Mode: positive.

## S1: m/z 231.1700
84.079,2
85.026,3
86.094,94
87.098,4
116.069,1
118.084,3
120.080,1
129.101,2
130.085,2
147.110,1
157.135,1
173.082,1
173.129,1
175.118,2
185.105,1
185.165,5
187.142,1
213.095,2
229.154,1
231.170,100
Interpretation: The ion is C11H23N2O3+. This scan alone may not settle the call. Eluted at 1.8 min.

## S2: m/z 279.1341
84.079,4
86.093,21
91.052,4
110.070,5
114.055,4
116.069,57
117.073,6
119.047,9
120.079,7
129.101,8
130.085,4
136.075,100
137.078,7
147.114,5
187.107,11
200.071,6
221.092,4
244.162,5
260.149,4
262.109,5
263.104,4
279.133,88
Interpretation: Likely formula C14H18N2O4 ([M+H]+, ion C14H19N2O4+). This scan alone may not settle the call. Confidence 0.89. Eluted at 1.8 min.
Peaks: 114.055: C5H8NO2+ | 129.101: C6H13N2O+ | 136.075: C8H10NO+ | 187.107: C8H15N2O3+ loss of C6H4O | 279.133: C14H19N2O4+ (precursor)
Chance of each structure for C14H18N2O4 [M+H]+: tyrosyl-proline, NC(Cc1ccc(O)cc1)C(=O)N1CCCC1C(=O)O, p=0.16 | none of these, p=0.84

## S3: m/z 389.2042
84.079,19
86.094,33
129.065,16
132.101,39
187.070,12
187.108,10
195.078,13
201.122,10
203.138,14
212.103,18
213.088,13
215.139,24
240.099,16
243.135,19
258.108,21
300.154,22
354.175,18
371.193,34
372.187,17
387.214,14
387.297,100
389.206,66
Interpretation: Losses from the precursor: H2O to 371.193. Small ions: 132.101 C6H14NO2+, 129.065 C5H9N2O2+. Eluted at 1.9 min.

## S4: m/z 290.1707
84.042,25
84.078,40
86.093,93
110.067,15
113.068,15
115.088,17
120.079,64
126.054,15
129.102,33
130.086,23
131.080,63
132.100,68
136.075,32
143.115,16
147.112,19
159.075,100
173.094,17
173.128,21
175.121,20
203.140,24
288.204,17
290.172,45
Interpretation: The ion is C12H24N3O5+. This scan alone may not settle the call. Eluted at 1.8 min.

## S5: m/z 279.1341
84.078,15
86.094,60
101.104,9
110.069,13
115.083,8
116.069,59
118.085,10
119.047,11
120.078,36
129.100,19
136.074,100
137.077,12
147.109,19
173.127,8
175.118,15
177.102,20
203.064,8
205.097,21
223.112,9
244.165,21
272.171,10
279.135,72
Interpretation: Small ions: 118.085 C5H12NO2+, 116.069 C5H10NO2+. Eluted at 1.9 min.

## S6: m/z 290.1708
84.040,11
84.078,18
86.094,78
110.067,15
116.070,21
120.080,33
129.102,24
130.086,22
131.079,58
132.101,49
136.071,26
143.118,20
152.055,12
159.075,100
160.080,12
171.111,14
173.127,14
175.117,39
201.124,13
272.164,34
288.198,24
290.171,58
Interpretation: Small ions: 129.102 C6H13N2O+, 120.080 C8H10N+, 116.070 C5H10NO2+. Eluted at 1.8 min.

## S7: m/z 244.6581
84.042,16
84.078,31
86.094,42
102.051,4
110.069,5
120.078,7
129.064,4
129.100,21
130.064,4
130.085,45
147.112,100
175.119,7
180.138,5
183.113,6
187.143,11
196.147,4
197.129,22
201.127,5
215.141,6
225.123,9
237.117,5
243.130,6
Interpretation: No confident match or formula. Eluted at 1.8 min.

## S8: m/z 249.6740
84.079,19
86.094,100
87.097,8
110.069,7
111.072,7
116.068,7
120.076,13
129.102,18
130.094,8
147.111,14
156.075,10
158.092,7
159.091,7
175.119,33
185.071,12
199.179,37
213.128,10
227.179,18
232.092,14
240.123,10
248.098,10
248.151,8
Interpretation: No confident match or formula. Eluted at 2.0 min.

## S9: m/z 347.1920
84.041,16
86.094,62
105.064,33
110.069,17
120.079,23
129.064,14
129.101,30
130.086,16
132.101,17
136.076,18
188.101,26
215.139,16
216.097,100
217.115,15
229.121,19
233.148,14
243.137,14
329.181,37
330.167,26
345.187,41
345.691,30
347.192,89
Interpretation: Best ion formula, uncertain: C14H27N4O6+. Confidence 0.82. Eluted at 1.8 min.
Peaks: 105.064: C3H9N2O2+ | 129.101: C6H13N2O+ | 130.086: C6H12NO2+ | 132.101: C6H14NO2+ | 136.076: C8H10NO+ | 188.101: C7H14N3O3+ | 215.139: C10H19N2O3+ | 216.097: C8H14N3O4+ | 229.121: C13H15N3O+• | 233.148: C10H21N2O4+ | 329.181: C14H25N4O5+ loss of H2O | 347.192: C14H27N4O6+ (precursor)
Chance of each structure for C14H26N4O6 [M+H]+: Gln-Ser-Leu, CC(C)CC(NC(=O)C(CO)NC(=O)C(N)CCC(N)=O)C(=O)O, p=0.06 | Ser-Gln-Leu, CC(C)CC(NC(=O)C(CCC(N)=O)NC(=O)C(N)CO)C(=O)O, p=0.06 | Leu-Gln-Ser, CC(C)CC(N)C(=O)NC(CCC(N)=O)C(=O)NC(CO)C(=O)O, p=0.05 | Asn-Ile-Thr, CCC(C)C(NC(=O)C(N)CC(N)=O)C(=O)NC(C(=O)O)C(C)O, p=0.04 | Ser-Gln-Ile, CCC(C)C(NC(=O)C(CCC(N)=O)NC(=O)C(N)CO)C(=O)O, p=0.03 | none of these, p=0.76

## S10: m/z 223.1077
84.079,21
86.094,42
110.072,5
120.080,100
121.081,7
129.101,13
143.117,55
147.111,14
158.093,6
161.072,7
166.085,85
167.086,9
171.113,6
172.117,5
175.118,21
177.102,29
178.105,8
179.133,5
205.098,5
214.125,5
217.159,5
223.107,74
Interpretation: Tentatively Glycyl-phenylalanine, NCC(=O)NC(Cc1ccccc1)C(=O)O or a related isomer (C11H14N2O3, [M+H]+). Class: Carboxylic acids and derivatives. This scan alone may not settle the call. Confidence 0.54. Eluted at 1.9 min.
Peaks: 120.080: C8H10N+ | 166.085: C9H12NO2+ loss of C2H3NO | 177.102: C10H13N2O+ loss of CH2O2 | 223.107: C11H15N2O3+ (precursor)
Chance of each structure for C11H14N2O3 [M+H]+: Glycyl-phenylalanine, NCC(=O)NC(Cc1ccccc1)C(=O)O, p=0.54 | none of these, p=0.46

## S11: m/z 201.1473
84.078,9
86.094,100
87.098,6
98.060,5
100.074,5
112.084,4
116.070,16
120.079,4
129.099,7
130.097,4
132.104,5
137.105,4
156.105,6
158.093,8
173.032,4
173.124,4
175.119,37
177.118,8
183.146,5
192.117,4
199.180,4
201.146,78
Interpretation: Best ion formula, uncertain: C11H21O3+. May be an in-source fragment. Some main peaks are unassigned, so the spectrum may be mixed. Eluted at 1.8 min.

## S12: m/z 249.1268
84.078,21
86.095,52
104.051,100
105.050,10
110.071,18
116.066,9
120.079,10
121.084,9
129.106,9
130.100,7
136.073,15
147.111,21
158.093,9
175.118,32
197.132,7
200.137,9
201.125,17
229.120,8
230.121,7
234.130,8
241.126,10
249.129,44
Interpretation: The ion is C10H21N2O3S+. This scan alone may not settle the call. Eluted at 1.8 min.

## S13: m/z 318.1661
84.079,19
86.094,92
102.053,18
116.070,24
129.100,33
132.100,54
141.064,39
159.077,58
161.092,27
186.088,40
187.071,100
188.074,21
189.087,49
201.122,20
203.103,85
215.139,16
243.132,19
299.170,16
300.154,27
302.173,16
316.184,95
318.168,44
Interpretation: The ion is C13H24N3O6+. This scan alone may not settle the call. Eluted at 1.8 min.

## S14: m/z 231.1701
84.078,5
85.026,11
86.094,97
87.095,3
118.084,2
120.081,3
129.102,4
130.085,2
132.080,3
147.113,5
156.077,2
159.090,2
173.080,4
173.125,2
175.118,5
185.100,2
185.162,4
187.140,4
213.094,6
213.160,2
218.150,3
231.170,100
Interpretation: The ion is C11H23N2O3+. This scan alone may not settle the call. Some main peaks are unassigned, so the spectrum may be mixed. Eluted at 1.8 min.

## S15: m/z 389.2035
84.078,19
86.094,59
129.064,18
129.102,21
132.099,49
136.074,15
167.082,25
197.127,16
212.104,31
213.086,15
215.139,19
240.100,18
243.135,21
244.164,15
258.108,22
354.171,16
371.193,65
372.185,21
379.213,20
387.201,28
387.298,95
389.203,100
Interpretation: Likely formula C16H28N4O7 ([M+H]+, ion C16H29N4O7+). Confidence 0.72. Eluted at 1.9 min.
Peaks: 129.102: C6H13N2O+ | 136.074: C8H10NO+ | 197.127: C10H17N2O2+ | 213.086: C9H13N2O4+ | 240.100: C15H14NO2+ | 243.135: C14H17N3O+• | 244.164: C11H22N3O3+ | 389.203: C16H29N4O7+ (precursor)

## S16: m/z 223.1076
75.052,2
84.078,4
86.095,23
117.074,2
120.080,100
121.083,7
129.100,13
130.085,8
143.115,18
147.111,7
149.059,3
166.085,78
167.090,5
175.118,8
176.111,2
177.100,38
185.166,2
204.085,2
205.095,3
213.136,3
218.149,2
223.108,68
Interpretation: Likely Glycyl-phenylalanine, NCC(=O)NC(Cc1ccccc1)C(=O)O or a close isomer (C11H14N2O3, [M+H]+). This scan alone may not settle the call. Confidence 0.84. Eluted at 1.9 min.
Peaks: 120.080: C8H10N+ | 130.085: C6H12NO2+ loss of C5H3NO | 166.085: C9H12NO2+ loss of C2H3NO | 177.100: C10H13N2O+ loss of CH2O2 | 223.108: C11H15N2O3+ (precursor)
Chance of each structure for C11H14N2O3 [M+H]+: Glycyl-phenylalanine, NCC(=O)NC(Cc1ccccc1)C(=O)O, p=0.84 | none of these, p=0.16

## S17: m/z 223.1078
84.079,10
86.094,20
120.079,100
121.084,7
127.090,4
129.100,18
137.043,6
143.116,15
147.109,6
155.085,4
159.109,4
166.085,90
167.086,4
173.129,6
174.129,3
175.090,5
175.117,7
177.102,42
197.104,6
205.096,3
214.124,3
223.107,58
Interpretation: Likely Glycyl-phenylalanine, NCC(=O)NC(Cc1ccccc1)C(=O)O or a close isomer (C11H14N2O3, [M+H]+). This scan alone may not settle the call. Confidence 0.84. Eluted at 1.8 min.
Peaks: 120.079: C8H10N+ | 166.085: C9H12NO2+ loss of C2H3NO | 177.102: C10H13N2O+ loss of CH2O2 | 223.107: C11H15N2O3+ (precursor)
Chance of each structure for C11H14N2O3 [M+H]+: Glycyl-phenylalanine, NCC(=O)NC(Cc1ccccc1)C(=O)O, p=0.84 | none of these, p=0.16

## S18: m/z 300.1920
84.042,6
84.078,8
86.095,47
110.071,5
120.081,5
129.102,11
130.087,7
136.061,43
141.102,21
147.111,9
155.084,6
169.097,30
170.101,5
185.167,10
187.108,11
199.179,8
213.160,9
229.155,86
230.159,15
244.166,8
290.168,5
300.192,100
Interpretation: Small ions: 147.111 C6H15N2O2+, 141.102 C7H13N2O+, 129.102 C6H13N2O+. Eluted at 2.0 min.

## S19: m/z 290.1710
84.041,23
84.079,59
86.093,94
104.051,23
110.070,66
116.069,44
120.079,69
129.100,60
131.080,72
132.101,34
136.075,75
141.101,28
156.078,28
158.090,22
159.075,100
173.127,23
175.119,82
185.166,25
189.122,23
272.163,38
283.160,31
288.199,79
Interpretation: Small ions: 159.075 C6H11N2O3+, 141.101 C7H13N2O+, 131.080 C5H11N2O2+, 116.069 C5H10NO2+, 110.070 C5H8N3+. Eluted at 1.8 min.

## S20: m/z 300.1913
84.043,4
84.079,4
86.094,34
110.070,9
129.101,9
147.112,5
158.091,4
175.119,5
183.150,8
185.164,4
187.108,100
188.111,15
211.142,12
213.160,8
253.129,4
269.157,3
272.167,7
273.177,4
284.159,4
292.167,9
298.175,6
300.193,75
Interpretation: Small ions: 147.112 C6H15N2O2+, 110.070 C5H8N3+. Eluted at 1.9 min.

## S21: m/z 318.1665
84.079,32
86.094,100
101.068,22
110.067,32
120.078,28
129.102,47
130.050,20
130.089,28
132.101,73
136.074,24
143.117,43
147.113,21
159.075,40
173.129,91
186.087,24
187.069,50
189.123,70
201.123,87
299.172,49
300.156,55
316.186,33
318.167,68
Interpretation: Losses from the precursor: C5H7NO3 to 189.123. Small ions: 143.117 C7H15N2O+, 130.050 C5H8NO3+, 129.102 C6H13N2O+. Eluted at 1.9 min.

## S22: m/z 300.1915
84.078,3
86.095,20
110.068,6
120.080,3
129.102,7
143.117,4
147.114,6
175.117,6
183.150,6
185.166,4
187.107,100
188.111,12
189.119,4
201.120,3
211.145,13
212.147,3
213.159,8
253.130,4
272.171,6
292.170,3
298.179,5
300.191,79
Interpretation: Tentatively Ala-Pro-Ile, CCC(C)C(NC(=O)C1CCCN1C(=O)C(C)N)C(=O)O or a related isomer (C14H25N3O4, [M+H]+). This scan alone may not settle the call. Confidence 0.52. Eluted at 1.9 min.
Peaks: 129.102: C6H13N2O+ | 187.107: C8H15N2O3+ | 213.159: C11H21N2O2+ loss of C3H5NO2 | 300.191: C14H26N3O4+ (precursor)
Chance of each structure for C14H25N3O4 [M+H]+: Ala-Pro-Ile, CCC(C)C(NC(=O)C1CCCN1C(=O)C(C)N)C(=O)O, p=0.35 | Ala-Pro-Leu, CC(C)CC(NC(=O)C1CCCN1C(=O)C(C)N)C(=O)O, p=0.16 | none of these, p=0.49

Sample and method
Organism: Mus musculus
MS platform: maXis
Study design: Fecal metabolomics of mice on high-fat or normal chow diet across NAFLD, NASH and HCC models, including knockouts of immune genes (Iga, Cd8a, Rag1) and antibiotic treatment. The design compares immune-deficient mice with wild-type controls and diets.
Run details: method: reverse phase C18, ESI positive, maXis Impact HD; time: 11 months; antibiotics: none; extract: ethanol-water (9:1); strain: C57Bl/6; material: feces; genotype: Iga knockout; treatment: high-fat diet; health: NASH, HCC, no IgA
Title: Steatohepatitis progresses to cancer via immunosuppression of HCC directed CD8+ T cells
